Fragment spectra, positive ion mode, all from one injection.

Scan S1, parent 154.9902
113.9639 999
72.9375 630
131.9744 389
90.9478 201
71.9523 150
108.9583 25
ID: Likely inorganic or metal-containing ion. Retention time: 6.0 min.

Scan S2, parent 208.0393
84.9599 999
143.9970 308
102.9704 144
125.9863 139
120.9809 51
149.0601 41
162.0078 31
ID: Reads as calcium adduct ion (CaC7H10N3O2+). Retention time: 6.0 min.

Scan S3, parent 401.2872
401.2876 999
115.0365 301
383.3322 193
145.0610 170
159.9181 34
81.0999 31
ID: Tentative composition C20H42NaO6+. A better scan would help confirm this. Retention time: 6.0 min.

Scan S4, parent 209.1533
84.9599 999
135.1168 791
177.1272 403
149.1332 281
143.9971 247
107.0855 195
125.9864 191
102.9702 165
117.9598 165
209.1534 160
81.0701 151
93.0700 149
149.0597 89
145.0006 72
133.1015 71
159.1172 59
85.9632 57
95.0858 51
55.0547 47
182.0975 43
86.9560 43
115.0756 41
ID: Likely formula C13H20O2 ([M+H]+, ion C13H21O2+). Retention time: 6.1 min.
Structure candidates, most likely first: Methyl dihydrojasmonate, CCCCCC1C(=O)CCC1CC(=O)OC as [M+H-H2O]+ (0.07) | C=C1CCC(CC(=O)OC)C1CC=CC as [M+H]+ (0.07) | CCC=CCC1=CCCC1CC(=O)OC as [M+H]+ (0.06) | other (0.80)
Annotated peaks: 209.1534 precursor | 177.1272 C12H17O+ | 159.1172 C12H15+ | 149.1332 C11H17+ | 135.1168 C10H15+ | 133.1015 C10H13+ | 115.0756 C6H11O2+ | 107.0855 C8H11+ | 95.0858 C7H11+ | 93.0700 C7H9+ | 81.0701 C6H9+ | 55.0547 C4H7+

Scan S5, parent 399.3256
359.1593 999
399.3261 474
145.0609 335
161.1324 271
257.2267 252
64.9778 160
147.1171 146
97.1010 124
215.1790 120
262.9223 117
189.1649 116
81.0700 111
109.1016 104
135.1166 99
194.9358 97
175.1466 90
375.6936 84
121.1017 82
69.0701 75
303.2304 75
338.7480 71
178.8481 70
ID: The ion is C27H43O2+. A better scan would help confirm this. Retention time: 6.1 min.

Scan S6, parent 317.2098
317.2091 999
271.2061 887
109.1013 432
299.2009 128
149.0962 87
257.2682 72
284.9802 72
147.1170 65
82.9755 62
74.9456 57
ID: Neutral losses: H2O to 299.2009. Formula candidates: C20H29O3+, score 0.89. Under C20H29O3+: fragments: 299.2009 C20H27O2+, 271.2061 C19H27O+, 149.0962 C10H13O+, 147.1170 C11H15+, 109.1013 C8H13+. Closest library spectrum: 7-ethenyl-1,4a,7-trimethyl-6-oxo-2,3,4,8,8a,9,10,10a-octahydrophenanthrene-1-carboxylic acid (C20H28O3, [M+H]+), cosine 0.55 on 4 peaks; too weak to name it. Retention time: 6.2 min.

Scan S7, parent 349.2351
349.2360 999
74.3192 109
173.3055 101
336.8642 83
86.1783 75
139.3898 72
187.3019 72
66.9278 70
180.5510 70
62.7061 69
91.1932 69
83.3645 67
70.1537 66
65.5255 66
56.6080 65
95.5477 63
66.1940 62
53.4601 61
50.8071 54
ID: Tentative composition C19H34NaO4+. This ion alone may not settle the call. Retention time: 6.2 min.

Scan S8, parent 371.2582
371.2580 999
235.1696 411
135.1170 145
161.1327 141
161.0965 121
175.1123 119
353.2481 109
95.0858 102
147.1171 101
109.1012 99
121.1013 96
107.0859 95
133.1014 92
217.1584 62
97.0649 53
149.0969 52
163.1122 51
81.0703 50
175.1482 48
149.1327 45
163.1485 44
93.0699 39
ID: Likely 3-oxochola-4,6-dien-24-oate, CC(CCC(=O)O)C1CCC2C3C=CC4=CC(=O)CCC4(C)C3CCC12C (C24H34O3, [M+H]+). Likely class: Steroids and steroid derivatives. Retention time: 6.2 min.
Structure candidates for C24H34O3 [M+H]+, most likely first: 3-oxochola-4,6-dien-24-oate, CC(CCC(=O)O)C1CCC2C3C=CC4=CC(=O)CCC4(C)C3CCC12C (0.79) | other (0.21)
Annotated peaks: 371.2580 precursor | 353.2481 C24H33O2+ | 235.1696 C15H23O2+ | 217.1584 C15H21O+ | 175.1482 C13H19+ | 175.1123 C12H15O+ | 163.1485 C12H19+ | 163.1122 C11H15O+ | 161.1327 C12H17+ | 161.0965 C11H13O+ | 149.1327 C11H17+ | 149.0969 C10H13O+ | 147.1171 C11H15+ | 135.1170 C10H15+ | 133.1014 C10H13+ | 121.1013 C9H13+ | 109.1012 C8H13+ | 107.0859 C8H11+ | 97.0649 C6H9O+ | 95.0858 C7H11+ | 93.0699 C7H9+ | 81.0703 C6H9+

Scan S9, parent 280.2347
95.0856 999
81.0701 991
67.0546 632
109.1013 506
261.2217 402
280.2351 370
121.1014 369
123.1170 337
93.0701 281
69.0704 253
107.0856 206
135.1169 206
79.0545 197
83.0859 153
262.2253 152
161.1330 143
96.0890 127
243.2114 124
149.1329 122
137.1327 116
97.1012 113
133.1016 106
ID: The ion is C18H31O2+. Likely class: Fatty Acyls. The selected precursor is its M+1 isotope peak. Retention time: 6.2 min.

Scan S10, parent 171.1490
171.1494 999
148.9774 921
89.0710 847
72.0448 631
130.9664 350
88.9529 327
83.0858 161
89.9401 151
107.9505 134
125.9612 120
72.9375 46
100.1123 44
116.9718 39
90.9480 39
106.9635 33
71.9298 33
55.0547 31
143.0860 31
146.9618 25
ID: Tentative composition C9H19N2O+. Retention time: 6.2 min.

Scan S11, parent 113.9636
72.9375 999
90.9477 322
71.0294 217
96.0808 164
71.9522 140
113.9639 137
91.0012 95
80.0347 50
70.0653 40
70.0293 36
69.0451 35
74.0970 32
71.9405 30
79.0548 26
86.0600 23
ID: Reads as iron adduct ion (FeC2H4NO+). Retention time: 6.2 min.

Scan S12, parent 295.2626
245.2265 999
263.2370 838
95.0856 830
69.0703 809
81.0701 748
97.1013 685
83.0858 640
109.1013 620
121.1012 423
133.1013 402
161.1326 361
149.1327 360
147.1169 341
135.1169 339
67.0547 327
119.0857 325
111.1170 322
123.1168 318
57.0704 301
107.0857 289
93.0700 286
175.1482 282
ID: A weak lead: FA 18:1;O methyl ester, C19H36O3, [M+H-H2O]+. Retention time: 6.2 min.
Annotated peaks: 263.2370 C18H31O+ | 245.2265 C18H29+ | 161.1326 C12H17+ | 149.1327 C11H17+ | 147.1169 C11H15+ | 135.1169 C10H15+ | 133.1013 C10H13+ | 123.1168 C9H15+ | 121.1012 C9H13+ | 119.0857 C9H11+ | 111.1170 C8H15+ | 109.1013 C8H13+ | 107.0857 C8H11+ | 97.1013 C7H13+ | 95.0856 C7H11+ | 93.0700 C7H9+ | 83.0858 C6H11+ | 81.0701 C6H9+ | 69.0703 C5H9+ | 67.0547 C5H7+ | 57.0704 C4H9+

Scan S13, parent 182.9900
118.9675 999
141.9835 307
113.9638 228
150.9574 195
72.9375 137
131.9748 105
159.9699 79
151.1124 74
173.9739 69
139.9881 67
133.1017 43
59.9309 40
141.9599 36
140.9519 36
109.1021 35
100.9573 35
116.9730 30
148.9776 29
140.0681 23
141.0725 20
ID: Likely inorganic or metal-containing ion. Retention time: 6.3 min.

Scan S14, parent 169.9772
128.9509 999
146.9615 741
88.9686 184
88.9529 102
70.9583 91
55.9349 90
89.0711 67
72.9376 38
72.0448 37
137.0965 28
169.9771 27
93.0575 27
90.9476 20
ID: Likely inorganic or metal-containing ion. Retention time: 6.3 min.

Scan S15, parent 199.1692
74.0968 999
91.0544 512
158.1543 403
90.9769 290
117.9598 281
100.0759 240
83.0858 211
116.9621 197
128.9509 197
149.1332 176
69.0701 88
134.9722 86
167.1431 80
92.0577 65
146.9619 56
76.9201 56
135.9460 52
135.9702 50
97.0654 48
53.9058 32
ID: Likely formula C12H22O2 ([M+H]+, ion C12H23O2+). Much of the strong signal is not assigned to this ion. Retention time: 6.3 min.

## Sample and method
Organism or sample type: Rattus norvegicus
Mass spectrometer: Q Exactive
Preparation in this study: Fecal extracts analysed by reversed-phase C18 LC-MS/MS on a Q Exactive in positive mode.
Sample metadata: treatment: prebiotic diet; material: feces
Study: ONR Primary - Rat - fecal
Keywords: ONR, Stool, metabolomics, sleep, GNPS
